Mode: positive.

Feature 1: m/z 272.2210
90.0543 : 100 [C3H8NO2+], 183.1713 : 7, 272.2210 : 69 [C15H30NO3+ (precursor)]
[M+H]+ of C15H29NO3; probably 2-(dodecanoylamino)propanoic acid, CCCCCCCCCCCC(=O)NC(C)C(=O)O or a near isomer. Retention time: 5.7 min.
Candidates for C15H29NO3 [M+H]+, with the chance of each: 2-(dodecanoylamino)propanoic acid, CCCCCCCCCCCC(=O)NC(C)C(=O)O 0.40; N-Dodecanoyl-N-methylglycine, CCCCCCCCCCCC(=O)N(C)CC(=O)O 0.17; other 0.43

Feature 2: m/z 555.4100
85.1023 : 6 [C6H13+], 89.0594 : 12 [C4H9O2+], 117.0893 : 6, 133.0846 : 49 [C6H13O3+], 141.1602 : 12, 175.0949 : 6 [C8H15O4+], 177.1098 : 32, 185.1906 : 4 [C12H25O+], 219.1230 : 5 [C10H19O5+], 221.1413 : 14, 229.2121 : 20, 239.1491 : 7 [C10H23O6+], 273.2402 : 21 [C16H33O3+], 274.2435 : 5, 283.1721 : 9, 309.1911 : 6 [C14H29O7+], 327.1965 : 5, 353.2234 : 5, 415.2519 : 18 [C18H39O10+], 416.2518 : 9, 417.2506 : 6, 555.4081 : 100 [C28H59O10+ (precursor)]
Best ion formula, uncertain: C28H59O10+. A better scan would help confirm this. Retention time: 5.8 min.
Candidates for C28H58O10 [M+H]+, with the chance of each: OCCOCCOCCOCCOCCCCCCCCCCCCOCCOCCOCCOCCO 0.14; CCCCCCCCCCOCCOCCOCCOCCOCCOCCOCCOCCOCCO 0.13; other 0.73

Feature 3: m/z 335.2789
87.0432 : 5 [C4H7O2+], 89.0549 : 5, 107.0711 : 5 [C4H11O3+], 133.0609 : 4, 133.0844 : 13, 141.1638 : 5 [C10H21+], 151.0921 : 18, 177.1128 : 5, 178.1174 : 6, 190.9481 : 5, 195.0954 : 5, 195.1231 : 71 [C8H19O5+], 197.1242 : 5, 209.1505 : 4, 275.2224 : 4 [C15H31O4+ (loss of C3H8O)], 279.1851 : 4, 294.2115 : 9, 317.2837 : 3, 335.2790 : 100 [C18H39O5+ (precursor)]
[M+H]+ of C18H38O5; a weak lead is 2-[2-[2-(2-decoxyethoxy)ethoxy]ethoxy]ethanol, CCCCCCCCCCOCCOCCOCCOCCO or something close to it. Retention time: 5.8 min.
Candidates for C18H38O5 [M+H]+, with the chance of each: 2-[2-[2-(2-decoxyethoxy)ethoxy]ethoxy]ethanol, CCCCCCCCCCOCCOCCOCCOCCO 0.37; 2-[2-[2-[2-(2-methylnonoxy)ethoxy]ethoxy]ethoxy]ethanol, CCCCCCCC(C)COCCOCCOCCOCCO 0.06; 2-[2-[2-(2-decan-3-yloxyethoxy)ethoxy]ethoxy]ethanol, CCCCCCCC(CC)OCCOCCOCCOCCO 0.05; 2-[2-[2-[2-(3-methylnonoxy)ethoxy]ethoxy]ethoxy]ethanol, CCCCCCC(C)CCOCCOCCOCCOCCO 0.05; 2-[2-[2-(2-decan-5-yloxyethoxy)ethoxy]ethoxy]ethanol, CCCCCC(CCCC)OCCOCCOCCOCCO 0.04; other 0.43

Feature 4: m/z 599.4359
85.1000 : 5 [C6H13+], 89.0566 : 8, 117.0886 : 6, 133.0841 : 51, 161.1165 : 4 [C8H17O3+], 177.1118 : 30 [C8H17O4+], 178.1101 : 6, 221.1389 : 20 [C10H21O5+], 223.1436 : 3, 229.2123 : 19, 239.1485 : 3 [C10H23O6+], 265.1619 : 8 [C12H25O6+], 273.2406 : 21 [C16H33O3+], 275.2480 : 3, 283.1769 : 6 [C12H27O7+], 294.2075 : 4, 309.1955 : 5, 327.1975 : 7 [C21H27O3+], 353.2176 : 4 [C16H33O8+], 459.2781 : 12 [C20H43O11+], 511.3810 : 3 [C26H55O9+ (loss of C4H8O2)], 599.4338 : 100 [C30H63O11+ (precursor)]
Ion C30H63O11+, likely [M+H]+ of C30H62O11; structure open. Retention time: 5.8 min.
Candidates for C30H62O11 [M+H]+, with the chance of each: CCCCCCCCCCOCCOCCOCCOCCOCCOCCOCCOCCOCCOCCO 0.43; other 0.57

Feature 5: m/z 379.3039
85.0961 : 4, 89.0608 : 12 [C4H9O2+], 99.0830 : 4, 99.1124 : 4, 109.1005 : 5 [C8H13+], 117.0892 : 5, 133.0846 : 46 [C6H13O3+], 134.0861 : 4, 139.1174 : 6, 141.1660 : 14, 177.1106 : 10 [C8H17O4+], 178.1183 : 5, 195.1187 : 6, 197.0194 : 5, 221.1404 : 5, 229.2143 : 15 [C14H29O2+], 239.1469 : 57 [C10H23O6+], 267.1631 : 3, 303.2111 : 7, 359.2546 : 5, 371.2729 : 3, 379.3043 : 100 [C20H43O6+ (precursor)]
Ion C20H43O6+, likely [M+H]+ of C20H42O6; structure open. A better scan would help confirm this. Retention time: 5.8 min.
Candidates for C20H42O6 [M+H]+, with the chance of each: 2-[2-[2-[2-(2-decoxyethoxy)ethoxy]ethoxy]ethoxy]ethanol, CCCCCCCCCCOCCOCCOCCOCCOCCO 0.30; CC(C)CCCCCCCOCCOCCOCCOCCOCCO 0.04; CCCCCCCCC(C)OCCOCCOCCOCCOCCO 0.04; CCCCCCC(C)CCOCCOCCOCCOCCOCCO 0.03; CCCCCCC(CCC)OCCOCCOCCOCCOCCO 0.03; other 0.56

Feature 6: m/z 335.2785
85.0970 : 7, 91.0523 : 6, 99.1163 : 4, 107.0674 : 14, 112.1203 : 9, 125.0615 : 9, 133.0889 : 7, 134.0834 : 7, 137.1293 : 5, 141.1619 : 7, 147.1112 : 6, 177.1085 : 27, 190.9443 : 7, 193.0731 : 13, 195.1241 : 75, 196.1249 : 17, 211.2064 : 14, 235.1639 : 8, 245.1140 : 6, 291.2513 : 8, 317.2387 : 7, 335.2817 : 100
Ion C18H39O5+, likely [M+H]+ of C18H38O5; structure open. Retention time: 5.8 min.

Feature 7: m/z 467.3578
89.0590 : 22 [C4H9O2+], 133.0853 : 66 [C6H13O3+], 134.0918 : 9, 139.1472 : 4 [C10H19+], 141.1634 : 9 [C10H21+], 145.1084 : 4, 177.1130 : 33 [C8H17O4+], 185.1939 : 5, 201.1598 : 4, 221.1330 : 9, 229.2150 : 19 [C14H29O2+], 239.1469 : 9 [C10H23O6+], 247.1672 : 5 [C16H23O2+], 265.1629 : 5 [C12H25O6+], 273.2378 : 11, 274.2513 : 10, 327.1985 : 25 [C14H31O8+], 328.2065 : 5, 385.2909 : 69, 386.2955 : 32, 423.3292 : 4 [C22H47O7+ (loss of C2H4O)], 467.3547 : 100 [C24H51O8+ (precursor)]
Ion C24H51O8+, likely [M+H]+ of C24H50O8; structure open. Retention time: 5.8 min.
Candidates for C24H50O8 [M+H]+, with the chance of each: CCCCCCCCCCOCCOCCOCCOCCOCCOCCOCCO 0.48; CC(C)CCCCCCCOCCOCCOCCOCCOCCOCCOCCO 0.05; other 0.47

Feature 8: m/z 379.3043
85.1021 : 25 [C6H13+], 89.0616 : 22, 93.0686 : 13 [C7H9+], 125.0958 : 11 [C8H13O+], 126.0208 : 10, 133.0769 : 11, 139.1026 : 14, 141.1626 : 12 [C10H21+], 157.1303 : 15, 163.0747 : 10, 177.1112 : 48 [C8H17O4+], 208.2275 : 11, 229.2185 : 26, 239.1473 : 100 [C10H23O6+], 240.1508 : 18, 273.2444 : 10, 277.2090 : 10, 335.1491 : 13, 336.1097 : 10, 363.2174 : 16, 363.3213 : 17, 379.3026 : 98 [C20H43O6+ (precursor)]
Ion C20H43O6+, likely [M+H]+ of C20H42O6; structure open. A better scan would help confirm this. Retention time: 5.8 min.
Candidates for C20H42O6 [M+H]+, with the chance of each: 2-[2-[2-[2-(2-decoxyethoxy)ethoxy]ethoxy]ethoxy]ethanol, CCCCCCCCCCOCCOCCOCCOCCOCCO 0.28; CC(C)CCCCCCCOCCOCCOCCOCCOCCO 0.06; CCCCCCC(C)CCOCCOCCOCCOCCOCCO 0.05; CCCCCCCC(C)COCCOCCOCCOCCOCCO 0.03; other 0.58

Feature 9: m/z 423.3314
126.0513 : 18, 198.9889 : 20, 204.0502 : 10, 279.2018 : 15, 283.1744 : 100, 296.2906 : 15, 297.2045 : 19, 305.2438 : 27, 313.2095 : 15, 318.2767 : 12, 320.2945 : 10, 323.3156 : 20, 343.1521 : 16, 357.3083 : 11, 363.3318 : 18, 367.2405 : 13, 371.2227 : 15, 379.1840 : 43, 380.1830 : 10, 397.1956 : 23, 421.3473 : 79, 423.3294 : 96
Best ion formula, uncertain: C22H47O7+. A better scan would help confirm this. Retention time: 5.9 min.

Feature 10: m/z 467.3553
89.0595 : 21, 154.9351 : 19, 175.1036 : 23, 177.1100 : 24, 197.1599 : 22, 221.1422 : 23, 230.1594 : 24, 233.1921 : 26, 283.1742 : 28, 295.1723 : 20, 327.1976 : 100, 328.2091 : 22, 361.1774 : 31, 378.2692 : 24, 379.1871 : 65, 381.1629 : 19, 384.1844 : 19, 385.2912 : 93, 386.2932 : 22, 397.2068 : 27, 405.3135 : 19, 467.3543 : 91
Best ion formula, uncertain: C24H51O8+. Much of the strong signal is not assigned to this ion. Retention time: 5.9 min.

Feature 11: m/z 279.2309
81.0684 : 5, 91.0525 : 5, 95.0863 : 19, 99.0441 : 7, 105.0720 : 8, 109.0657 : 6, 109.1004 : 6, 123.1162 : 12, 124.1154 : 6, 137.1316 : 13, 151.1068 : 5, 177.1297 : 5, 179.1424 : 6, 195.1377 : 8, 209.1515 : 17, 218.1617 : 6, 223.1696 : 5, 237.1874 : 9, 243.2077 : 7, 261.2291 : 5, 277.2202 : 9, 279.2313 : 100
The ion is C18H31O2+. Retention time: 5.9 min.

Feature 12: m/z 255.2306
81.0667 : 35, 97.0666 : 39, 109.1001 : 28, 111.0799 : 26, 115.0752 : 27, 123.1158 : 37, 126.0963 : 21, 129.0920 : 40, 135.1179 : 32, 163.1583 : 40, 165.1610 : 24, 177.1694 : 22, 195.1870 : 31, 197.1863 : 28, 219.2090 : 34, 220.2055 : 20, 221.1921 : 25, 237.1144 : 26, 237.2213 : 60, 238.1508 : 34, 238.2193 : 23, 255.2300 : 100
Ion C16H31O2+, likely [M+H]+ of C16H30O2; structure open. Retention time: 5.9 min.

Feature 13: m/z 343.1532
105.0322 : 14 [C7H5O+], 163.0744 : 100 [C10H11O2+], 164.0803 : 20, 240.2310 : 14
Tentatively Di(propylene glycol) dibenzoate, CC(COCC(C)OC(=O)c1ccccc1)OC(=O)c1ccccc1 (C20H22O5, [M+H]+). Retention time: 6.0 min.
Candidates for C20H22O5 [M+H]+, with the chance of each: Di(propylene glycol) dibenzoate, CC(COCC(C)OC(=O)c1ccccc1)OC(=O)c1ccccc1 0.60; 2-(2-benzoyloxypropoxy)propyl benzoate, CC(COC(=O)c1ccccc1)OCC(C)OC(=O)c1ccccc1 0.11; 3-(3-benzoyloxypropoxy)propyl benzoate, O=C(OCCCOCCCOC(=O)c1ccccc1)c1ccccc1 0.10; 2-(1-benzoyloxypropan-2-yloxy)propyl benzoate, CC(COC(=O)c1ccccc1)OC(C)COC(=O)c1ccccc1 0.09; other 0.10

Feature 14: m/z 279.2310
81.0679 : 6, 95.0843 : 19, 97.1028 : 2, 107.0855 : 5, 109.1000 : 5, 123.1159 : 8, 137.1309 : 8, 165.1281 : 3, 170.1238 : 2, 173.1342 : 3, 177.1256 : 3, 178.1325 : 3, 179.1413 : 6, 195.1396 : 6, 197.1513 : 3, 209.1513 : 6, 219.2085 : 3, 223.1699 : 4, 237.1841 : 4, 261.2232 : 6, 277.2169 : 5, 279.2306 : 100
Best ion formula, uncertain: C18H31O2+. A better scan would help confirm this. Retention time: 6.0 min.

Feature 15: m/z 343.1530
105.0330 : 16 [C7H5O+], 106.0474 : 5, 163.0749 : 100 [C10H11O2+], 164.0779 : 10, 240.2304 : 19, 241.2355 : 6
[M+H]+ of C20H22O5; probably Di(propylene glycol) dibenzoate, CC(COCC(C)OC(=O)c1ccccc1)OC(=O)c1ccccc1 or a near isomer. A better scan would help confirm this. Retention time: 6.0 min.
Candidates for C20H22O5 [M+H]+, with the chance of each: Di(propylene glycol) dibenzoate, CC(COCC(C)OC(=O)c1ccccc1)OC(=O)c1ccccc1 0.38; other 0.62

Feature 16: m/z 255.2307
83.0884 : 7, 111.1156 : 7 [C8H15+], 121.1000 : 6 [C9H13+], 125.0924 : 9, 127.1500 : 7, 129.0896 : 10 [C7H13O2+], 135.1160 : 10 [C10H15+], 139.1135 : 14, 139.1469 : 8 [C10H19+], 149.1348 : 7, 153.1243 : 6, 163.1530 : 8, 171.1367 : 15 [C10H19O2+ (loss of C6H12)], 172.1208 : 7, 181.1621 : 13, 185.1550 : 9, 199.1682 : 11 [C12H23O2+ (loss of C4H8)], 219.2088 : 45 [C16H27+ (loss of 2 H2O)], 221.2018 : 9, 237.2206 : 100 [C16H29O+ (loss of H2O)], 238.2209 : 29, 255.2308 : 38 [C16H31O2+ (precursor)]
Ion C16H31O2+, likely [M+H]+ of C16H30O2; structure open. Retention time: 6.0 min.
Candidates for C16H30O2 [M+H]+, with the chance of each: 9-octyloxonan-2-one, CCCCCCCCC1CCCCCCC(=O)O1 0.14; other 0.86

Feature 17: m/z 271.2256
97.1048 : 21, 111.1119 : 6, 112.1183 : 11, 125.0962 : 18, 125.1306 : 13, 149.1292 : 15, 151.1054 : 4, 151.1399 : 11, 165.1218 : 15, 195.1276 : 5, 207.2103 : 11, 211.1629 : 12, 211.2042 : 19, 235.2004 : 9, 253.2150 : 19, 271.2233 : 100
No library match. No confident formula. Precursor loses H2O to 253.2150, C2H4O2 to 211.2042, CH2O2 + H2O to 207.2103. Retention time: 6.0 min.

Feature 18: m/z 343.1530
105.0324 : 22 [C7H5O+], 163.0746 : 100 [C10H11O2+], 164.0765 : 11, 240.2328 : 22, 241.2461 : 4
[M+H]+ of C20H22O5; probably Di(propylene glycol) dibenzoate, CC(COCC(C)OC(=O)c1ccccc1)OC(=O)c1ccccc1 or a near isomer. A better scan would help confirm this. Retention time: 6.0 min.
Candidates for C20H22O5 [M+H]+, with the chance of each: Di(propylene glycol) dibenzoate, CC(COCC(C)OC(=O)c1ccccc1)OC(=O)c1ccccc1 0.38; other 0.62

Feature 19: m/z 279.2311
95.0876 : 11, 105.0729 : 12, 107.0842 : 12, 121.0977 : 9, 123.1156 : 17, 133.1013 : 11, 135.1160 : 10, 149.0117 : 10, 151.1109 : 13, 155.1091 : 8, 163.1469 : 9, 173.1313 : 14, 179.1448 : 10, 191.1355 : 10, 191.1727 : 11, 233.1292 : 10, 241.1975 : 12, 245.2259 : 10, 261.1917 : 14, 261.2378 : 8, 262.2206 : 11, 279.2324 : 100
Best ion formula, uncertain: C18H31O2+. Retention time: 6.0 min.

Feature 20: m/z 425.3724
322.3091 : 100 [C21H40NO+], 323.3138 : 21, 425.3738 : 38 [C25H49N2O3+ (precursor)]
[M+H]+ of C25H48N2O3; a weak lead is CCCCCCCCC=CCCCCCCCC(=O)NCCC[N+](C)(C)CC(=O)[O-] or something close to it. Retention time: 6.0 min.
Candidates for C25H48N2O3 [M+H]+, with the chance of each: CCCCCCCCC=CCCCCCCCC(=O)NCCC[N+](C)(C)CC(=O)[O-] 0.69; other 0.31

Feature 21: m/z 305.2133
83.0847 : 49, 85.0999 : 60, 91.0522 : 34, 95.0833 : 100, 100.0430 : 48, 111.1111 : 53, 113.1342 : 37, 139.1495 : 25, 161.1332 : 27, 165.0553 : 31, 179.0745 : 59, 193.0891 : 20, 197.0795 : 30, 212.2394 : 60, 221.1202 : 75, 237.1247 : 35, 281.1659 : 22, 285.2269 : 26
Best ion formula, uncertain: C19H29O3+. May be an in-source fragment. Much of the strong signal is not assigned to this ion. Retention time: 6.0 min.

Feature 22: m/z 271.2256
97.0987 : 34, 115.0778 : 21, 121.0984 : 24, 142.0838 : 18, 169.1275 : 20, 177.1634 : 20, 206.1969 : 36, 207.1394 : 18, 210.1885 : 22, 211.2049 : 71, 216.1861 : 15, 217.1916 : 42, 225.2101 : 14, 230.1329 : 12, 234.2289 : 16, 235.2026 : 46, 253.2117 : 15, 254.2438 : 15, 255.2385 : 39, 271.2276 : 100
Best ion formula, uncertain: C16H31O3+. Retention time: 6.0 min.

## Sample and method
Species: Homo sapiens
Acquired on: maXis
Preparation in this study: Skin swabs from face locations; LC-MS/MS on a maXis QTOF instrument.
This injection: time: day 1, 0 hours after first use; treatment: Colgate facial cleanser; material: facial skin swab
Dataset: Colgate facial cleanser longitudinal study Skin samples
